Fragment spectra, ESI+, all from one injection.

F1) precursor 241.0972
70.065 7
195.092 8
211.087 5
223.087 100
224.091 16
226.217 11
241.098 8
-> Likely O=C(O)CCc1nccc2c1[nH]c1ccccc12 or a close isomer (C14H12N2O2, [M+H]+). Confidence 0.74. RT = 910 s.
Ranked candidates for C14H12N2O2 [M+H]+: O=C(O)CCc1nccc2c1[nH]c1ccccc12 (0.24); 1-[3-(hydroxymethyl)-9H-pyrido[3,4-b]indol-1-yl]ethanone, CC(=O)c1nc(CO)cc2c1[nH]c1ccccc12 (0.08); 3-(5H-pyrido[4,3-b]indol-6-yl)propanoic acid, O=C(O)CCc1cccc2c1[nH]c1ccncc12 (0.03); none of these (0.65)
Peaks: 241.098 precursor; 223.087 C14H11N2O+ (H2O lost); 211.087 C13H11N2O+ (CH2O lost); 195.092 C13H11N2+ (CH2O2 lost); 70.065 C4H8N+

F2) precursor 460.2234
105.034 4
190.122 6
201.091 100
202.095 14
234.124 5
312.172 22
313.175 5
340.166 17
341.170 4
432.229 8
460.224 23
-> Ion C27H30N3O4+, likely [M+H]+ of C27H29N3O4; structure open. Confidence 0.80. RT = 913 s.
Peaks: 460.224 precursor; 432.229 C26H30N3O3+ (CO lost); 340.166 C19H22N3O3+; 312.172 C18H22N3O2+; 234.124 C12H16N3O2+; 201.091 C13H13O2+; 190.122 C12H16NO+; 105.034 C7H5O+

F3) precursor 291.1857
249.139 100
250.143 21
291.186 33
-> Ion formula probably C20H23N2+. Confidence 0.78. RT = 879 s.
Peaks: 291.186 precursor; 249.139 C17H17N2+ (C3H6 lost)

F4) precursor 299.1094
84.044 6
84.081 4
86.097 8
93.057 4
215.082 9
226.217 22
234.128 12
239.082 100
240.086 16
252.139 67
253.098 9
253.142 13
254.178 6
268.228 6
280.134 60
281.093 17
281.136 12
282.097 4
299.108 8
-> Fragments with one fitting formula: 86.097 C5H12N+, 84.044 C4H6NO+. Formula: undetermined. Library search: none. RT = 898 s

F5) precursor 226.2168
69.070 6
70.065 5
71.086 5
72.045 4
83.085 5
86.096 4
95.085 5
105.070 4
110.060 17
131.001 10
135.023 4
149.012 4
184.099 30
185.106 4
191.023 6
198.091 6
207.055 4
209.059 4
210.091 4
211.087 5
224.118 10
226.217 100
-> Ion formula probably C14H28NO+. This spectrum alone may not be enough to confirm it. RT = 890 s

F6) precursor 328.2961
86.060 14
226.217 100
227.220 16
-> Ion C18H38N3O2+, likely [M+H]+ of C18H37N3O2; structure open. Confidence 0.89. RT = 893 s.
Ranked candidates for C18H37N3O2 [M+H]+: CCCCCCCCCCCC(=O)NCCNCCNC(C)=O (in silico) (0.20); none of these (0.80)
Peaks: 226.217 C14H28NO+; 86.060 C4H8NO+

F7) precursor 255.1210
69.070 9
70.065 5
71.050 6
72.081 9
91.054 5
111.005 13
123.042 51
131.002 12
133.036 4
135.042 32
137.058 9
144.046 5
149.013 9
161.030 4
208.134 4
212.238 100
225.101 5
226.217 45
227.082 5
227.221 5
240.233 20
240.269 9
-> Fragments with one fitting formula: 72.081 C4H10N+, 71.050 C4H7O+, 69.070 C5H9+. Formula: undetermined. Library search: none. RT = 911 s

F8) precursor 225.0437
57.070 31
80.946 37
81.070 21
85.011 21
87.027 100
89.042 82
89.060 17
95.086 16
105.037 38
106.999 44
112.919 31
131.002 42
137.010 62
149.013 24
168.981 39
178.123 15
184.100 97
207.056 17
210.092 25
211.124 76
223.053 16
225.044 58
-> Mass differences fit C4H8 to 168.981. Fragments with one fitting formula: 89.060 C4H9O2+, 81.070 C6H9+, 57.070 C4H9+. Possible markers: 89.060 (polyethylene glycol unit). Formula: undetermined. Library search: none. RT = 898 s

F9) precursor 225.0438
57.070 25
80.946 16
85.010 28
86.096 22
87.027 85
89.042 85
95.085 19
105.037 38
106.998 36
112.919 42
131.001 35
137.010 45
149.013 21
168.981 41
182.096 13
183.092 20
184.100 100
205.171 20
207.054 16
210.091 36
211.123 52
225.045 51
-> Mass differences fit C4H8 to 168.981. Fragments with one fitting formula: 57.070 C4H9+. Formula: undetermined. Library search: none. RT = 900 s

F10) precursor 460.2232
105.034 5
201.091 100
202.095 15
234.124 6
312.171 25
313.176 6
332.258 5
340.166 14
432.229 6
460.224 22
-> Ion C27H30N3O4+, likely [M+H]+ of C27H29N3O4; structure open. Confidence 0.80. RT = 915 s.
Peaks: 460.224 precursor; 432.229 C26H30N3O3+ (CO lost); 340.166 C19H22N3O3+; 312.171 C18H22N3O2+; 234.124 C12H16N3O2+; 201.091 C13H13O2+; 105.034 C7H5O+

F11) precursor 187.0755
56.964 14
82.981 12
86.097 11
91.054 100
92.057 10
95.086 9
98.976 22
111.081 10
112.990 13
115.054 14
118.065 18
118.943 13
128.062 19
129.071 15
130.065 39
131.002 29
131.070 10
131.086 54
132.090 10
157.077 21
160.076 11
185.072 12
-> Fragments with one fitting formula: 131.086 C10H11+, 130.065 C9H8N+, 129.071 C10H9+, 115.054 C9H7+, 111.081 C7H11O+, 91.054 C7H7+. Possible markers: 130.065 (indole methylene), 91.054 (benzyl or tropylium). Formula: undetermined. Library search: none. RT = 914 s

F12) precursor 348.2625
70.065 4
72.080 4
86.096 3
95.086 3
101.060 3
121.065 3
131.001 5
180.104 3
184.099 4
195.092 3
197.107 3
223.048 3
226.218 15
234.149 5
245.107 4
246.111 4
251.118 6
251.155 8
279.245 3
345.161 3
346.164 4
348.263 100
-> Composition C18H35N3NaO2+; not identified further. This ion alone may not settle the call. RT = 909 s

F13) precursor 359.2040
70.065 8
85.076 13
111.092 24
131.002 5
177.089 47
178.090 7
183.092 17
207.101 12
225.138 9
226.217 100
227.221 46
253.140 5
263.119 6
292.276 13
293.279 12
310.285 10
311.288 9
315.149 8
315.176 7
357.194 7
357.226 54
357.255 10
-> Fragments with one fitting formula: 111.092 C6H11N2+, 85.076 C4H9N2+, 70.065 C4H8N+. Formula: undetermined. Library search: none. RT = 916 s

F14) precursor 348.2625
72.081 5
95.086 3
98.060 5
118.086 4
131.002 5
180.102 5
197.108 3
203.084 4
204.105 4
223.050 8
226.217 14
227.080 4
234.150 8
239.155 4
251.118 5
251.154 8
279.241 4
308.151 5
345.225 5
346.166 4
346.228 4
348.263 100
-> Ion formula probably C18H35N3NaO2+. This ion alone may not settle the call. RT = 910 s

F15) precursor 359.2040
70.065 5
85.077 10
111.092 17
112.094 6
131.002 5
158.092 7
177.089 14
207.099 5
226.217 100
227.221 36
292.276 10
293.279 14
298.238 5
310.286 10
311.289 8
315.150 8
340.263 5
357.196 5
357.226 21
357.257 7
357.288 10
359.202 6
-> Fragments with one fitting formula: 158.092 C6H12N3O2+, 111.092 C6H11N2+, 85.077 C4H9N2+, 70.065 C4H8N+. Formula: undetermined. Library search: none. RT = 913 s

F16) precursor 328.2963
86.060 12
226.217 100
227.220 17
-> Ion C18H38N3O2+, likely [M+H]+ of C18H37N3O2; structure open. Confidence 0.89. RT = 892 s.
Ranked candidates for C18H37N3O2 [M+H]+: CCCCCCCCCCCC(=O)NCCNCCNC(C)=O (in silico) (0.20); none of these (0.80)
Peaks: 226.217 C14H28NO+; 86.060 C4H8NO+

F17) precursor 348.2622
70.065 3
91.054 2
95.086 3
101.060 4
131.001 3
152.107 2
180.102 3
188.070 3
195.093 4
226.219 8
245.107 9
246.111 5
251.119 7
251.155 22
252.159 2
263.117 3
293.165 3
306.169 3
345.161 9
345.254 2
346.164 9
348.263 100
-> Composition C18H35N3NaO2+; not identified further. This ion alone may not settle the call. RT = 906 s

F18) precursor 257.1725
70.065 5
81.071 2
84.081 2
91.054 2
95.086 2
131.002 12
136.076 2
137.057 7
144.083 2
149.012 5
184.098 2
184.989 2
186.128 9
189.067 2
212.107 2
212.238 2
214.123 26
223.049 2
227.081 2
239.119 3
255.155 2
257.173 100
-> Fragments with one fitting formula: 84.081 C5H10N+, 70.065 C4H8N+. Possible markers: 70.065 (proline immonium). Formula: undetermined. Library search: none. RT = 888 s

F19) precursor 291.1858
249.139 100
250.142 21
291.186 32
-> Ion formula probably C20H23N2+. Confidence 0.78. RT = 884 s.
Peaks: 291.186 precursor; 249.139 C17H17N2+ (C3H6 lost)

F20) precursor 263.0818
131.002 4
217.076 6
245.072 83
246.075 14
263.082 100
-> Ion C16H11N2O2+, likely [M+H]+ of C16H10N2O2; structure open. Confidence 0.88. RT = 889 s.
Ranked candidates for C16H10N2O2 [M+H]+: 5,12-dihydroquinolino[4,3-b]quinoline-6,7-dione, O=c1[nH]c2ccccc2c2[nH]c3ccccc3c(=O)c12 (0.09); 5,8-dihydroquinolino[3,4-c]quinoline-6,7-dione, O=c1[nH]c2ccccc2c2c1c(=O)[nH]c1ccccc12 (0.08); 6H-indolo[2,3-b]quinoline-4-carboxylic acid, O=C(O)c1cccc2cc3c(nc12)[nH]c1ccccc13 (0.05); none of these (0.78)
Peaks: 263.082 precursor; 245.072 C16H9N2O+ (H2O lost); 217.076 C15H9N2+ (CH2O2 lost)

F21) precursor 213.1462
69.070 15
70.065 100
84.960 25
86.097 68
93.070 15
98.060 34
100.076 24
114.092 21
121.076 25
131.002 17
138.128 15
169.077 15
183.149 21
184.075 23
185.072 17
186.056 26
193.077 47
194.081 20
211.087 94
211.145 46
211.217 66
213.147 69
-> Fragments with one fitting formula: 138.128 C9H16N+. Formula: undetermined. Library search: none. RT = 884 s

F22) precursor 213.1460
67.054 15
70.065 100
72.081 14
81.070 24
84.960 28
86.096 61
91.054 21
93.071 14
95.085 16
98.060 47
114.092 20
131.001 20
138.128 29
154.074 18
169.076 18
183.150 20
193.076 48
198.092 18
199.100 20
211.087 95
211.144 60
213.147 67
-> Mass differences fit C3H9N to 154.074. Fragments with one fitting formula: 138.128 C9H16N+. Formula: undetermined. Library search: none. RT = 881 s

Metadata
Mass spectrometer: maXis
Preparation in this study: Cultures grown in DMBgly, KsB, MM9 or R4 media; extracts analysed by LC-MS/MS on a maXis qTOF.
Run type: medium control
Medium: R4
Study: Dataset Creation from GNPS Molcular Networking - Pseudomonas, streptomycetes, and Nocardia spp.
